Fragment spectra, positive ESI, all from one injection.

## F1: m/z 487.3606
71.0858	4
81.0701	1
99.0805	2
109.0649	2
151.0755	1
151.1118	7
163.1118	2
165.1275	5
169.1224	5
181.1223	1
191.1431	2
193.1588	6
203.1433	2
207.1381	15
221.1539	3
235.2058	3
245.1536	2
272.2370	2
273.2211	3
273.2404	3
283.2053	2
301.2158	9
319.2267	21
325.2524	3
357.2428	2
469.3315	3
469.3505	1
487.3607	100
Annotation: Low-mass fragments fit 169.1224 C10H17O2+, 165.1275 C11H17O+, 163.1118 C11H15O+, 151.1118 C10H15O+, 109.0649 C7H9O+, 99.0805 C6H11O+, 81.0701 C6H9+, 71.0858 C5H11+. No confident formula. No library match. Retention time: 334 s.

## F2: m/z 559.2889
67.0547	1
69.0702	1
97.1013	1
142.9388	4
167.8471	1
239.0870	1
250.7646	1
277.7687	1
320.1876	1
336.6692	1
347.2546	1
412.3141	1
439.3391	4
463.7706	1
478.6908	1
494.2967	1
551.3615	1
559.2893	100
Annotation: Low-mass fragments fit 97.1013 C7H13+, 69.0702 C5H9+, 67.0547 C5H7+. No confident formula. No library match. Retention time: 345 s.

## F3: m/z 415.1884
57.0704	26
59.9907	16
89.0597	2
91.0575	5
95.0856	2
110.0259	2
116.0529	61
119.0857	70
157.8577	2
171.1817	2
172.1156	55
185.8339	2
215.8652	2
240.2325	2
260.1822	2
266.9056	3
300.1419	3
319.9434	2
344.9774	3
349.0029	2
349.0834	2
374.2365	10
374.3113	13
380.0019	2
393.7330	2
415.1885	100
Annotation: Low-mass fragments fit 119.0857 C9H11+, 57.0704 C4H9+. Tentative formulas, best first: C19H31N2O6S+ (score 0.09, explains 66%). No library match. Retention time: 347 s.

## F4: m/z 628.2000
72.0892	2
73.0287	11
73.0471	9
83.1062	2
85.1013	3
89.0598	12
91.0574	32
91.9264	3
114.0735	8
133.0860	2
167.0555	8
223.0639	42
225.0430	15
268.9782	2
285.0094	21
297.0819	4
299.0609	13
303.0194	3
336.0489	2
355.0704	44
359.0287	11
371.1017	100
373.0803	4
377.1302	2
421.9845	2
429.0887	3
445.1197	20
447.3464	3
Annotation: Likely siloxane background ion. Estimated probability 0.95. Retention time: 350 s.

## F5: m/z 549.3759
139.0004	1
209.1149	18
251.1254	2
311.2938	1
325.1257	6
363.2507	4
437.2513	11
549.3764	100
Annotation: Best ion formula, uncertain: C30H54NaO7+. Estimated probability 0.81. Retention time: 357 s.
Structure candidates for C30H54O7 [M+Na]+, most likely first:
  CC(=O)C(C)(C)CC(C)(C)C(=O)OCCC(C)(C)OCCC(C)(C)OC(=O)C(C)(C)CC(C)(C)C(C)=O: 0.12
  something else: 0.88
Peak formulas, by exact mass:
  139.0004 C4H4NaO4+
  209.1149 C10H18NaO3+
  251.1254 C12H20NaO4+
  311.2938 C20H39O2+
  325.1257 C14H22NaO7+
  363.2507 C20H36NaO4+
  437.2513 C22H38NaO7+
  549.3764 C30H54NaO7+ precursor

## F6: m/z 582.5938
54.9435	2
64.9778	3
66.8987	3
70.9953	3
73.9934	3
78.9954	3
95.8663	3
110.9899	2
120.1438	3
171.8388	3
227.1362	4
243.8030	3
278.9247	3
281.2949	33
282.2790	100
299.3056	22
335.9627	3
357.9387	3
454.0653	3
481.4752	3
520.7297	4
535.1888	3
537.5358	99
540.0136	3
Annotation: Likely N-[2-(hexadecanoylamino)ethyl]octadecanamide, CCCCCCCCCCCCCCCCCC(=O)NCCNC(=O)CCCCCCCCCCCCCCC or a close isomer (C36H72N2O2, [M+NH4]+). Estimated probability 0.71. Retention time: 409 s.
Structure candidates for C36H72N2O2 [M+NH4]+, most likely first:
  N-[2-(hexadecanoylamino)ethyl]octadecanamide, CCCCCCCCCCCCCCCCCC(=O)NCCNC(=O)CCCCCCCCCCCCCCC: 0.71
  something else: 0.29
Peak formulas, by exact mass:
  281.2949 C18H37N2+
  282.2790 C18H36NO+
  299.3056 C18H39N2O+
  537.5358 C34H69N2O2+ (C2H7N lost)

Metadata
Organism: Methylobacter tundripaludum
Acquired on: Q-Exactive
Study design: Non-targeted MS/MS screening of natural products from the methanotroph Methylobacter tundripaludum. Wild type, a knockout mutant and 15N-labelled cultures were analysed, along with chromatographic fractions for structure elucidation.
Preparation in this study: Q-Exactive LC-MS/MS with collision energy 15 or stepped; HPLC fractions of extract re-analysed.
Method: stepped collision energy
Study: Methylobacter Natural Product Discovery
Keywords: Natural Products, Mass spectrometry, MS/MS, Discovery
MassIVE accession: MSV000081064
